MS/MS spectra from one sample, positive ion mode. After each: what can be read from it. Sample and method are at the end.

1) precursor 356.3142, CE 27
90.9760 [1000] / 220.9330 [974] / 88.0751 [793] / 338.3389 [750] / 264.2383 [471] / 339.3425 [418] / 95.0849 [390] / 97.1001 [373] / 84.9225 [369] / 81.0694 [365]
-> Best ion formula, uncertain: C21H42NO3+. The call may need more than this one scan. The spectrum may be mixed. Observed at 279 s.

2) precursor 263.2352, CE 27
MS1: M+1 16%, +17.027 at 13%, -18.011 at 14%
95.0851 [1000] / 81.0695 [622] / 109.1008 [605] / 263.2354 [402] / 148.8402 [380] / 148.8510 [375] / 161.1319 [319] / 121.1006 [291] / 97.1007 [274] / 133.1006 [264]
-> Best ion formula, uncertain: C18H31O+. Observed at 279 s.
Annotated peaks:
  263.2354: precursor
  161.1319: C12H17+ (C6H14O lost)
  133.1006: C10H13+ (C8H18O lost)
  121.1006: C9H13+ (C9H18O lost)
  109.1008: C8H13+ (C10H18O lost)
  97.1007: C7H13+ (C11H18O lost)
  95.0851: C7H11+ (C11H20O lost)
  81.0695: C6H9+ (C12H22O lost)

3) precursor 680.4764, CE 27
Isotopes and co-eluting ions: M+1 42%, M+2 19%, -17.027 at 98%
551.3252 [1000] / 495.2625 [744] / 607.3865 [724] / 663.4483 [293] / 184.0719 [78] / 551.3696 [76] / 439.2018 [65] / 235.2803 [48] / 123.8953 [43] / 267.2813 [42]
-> [M+NH4]+ of C42H63O4P; probably Tris(2,4-di-tert-butylphenyl)phosphate, CC(C)(C)c1ccc(OP(=O)(Oc2ccc(C(C)(C)C)cc2C(C)(C)C)Oc2ccc(C(C)(C)C)cc2C(C)(C)C)c(C(C)(C)C)c1 or a near isomer. Observed at 279 s.
Annotated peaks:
  663.4483: C42H64O4P+ (NH3 lost)
  607.3865: C38H56O4P+ (C4H11N lost)
  551.3252: C34H48O4P+ (C8H19N lost)
  495.2625: C30H40O4P+ (C12H27N lost)
  439.2018: C26H32O4P+
  184.0719: C5H15NO4P+
Candidates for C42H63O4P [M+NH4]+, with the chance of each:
  Tris(2,4-di-tert-butylphenyl)phosphate, CC(C)(C)c1ccc(OP(=O)(Oc2ccc(C(C)(C)C)cc2C(C)(C)C)Oc2ccc(C(C)(C)C)cc2C(C)(C)C)c(C(C)(C)C)c1: 0.35
  tris(3,5-ditert-butylphenyl) phosphate, CC(C)(C)c1cc(OP(=O)(Oc2cc(C(C)(C)C)cc(C(C)(C)C)c2)Oc2cc(C(C)(C)C)cc(C(C)(C)C)c2)cc(C(C)(C)C)c1: 0.04
  something else: 0.61

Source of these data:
Organism or sample type: Helicoverpa armigera
Acquired on: Thermo Fusion Tribrid Orbitrap
Sample metadata: material: whole larvae; time: mid response (12-24 h); method: positive mode; treatment: artificial diet (control); medium: artificial diet; chromatography: Reversed phase; ACQUITY UPLC HSS T3 (100 x 2.1mm,1.8um)
Dataset: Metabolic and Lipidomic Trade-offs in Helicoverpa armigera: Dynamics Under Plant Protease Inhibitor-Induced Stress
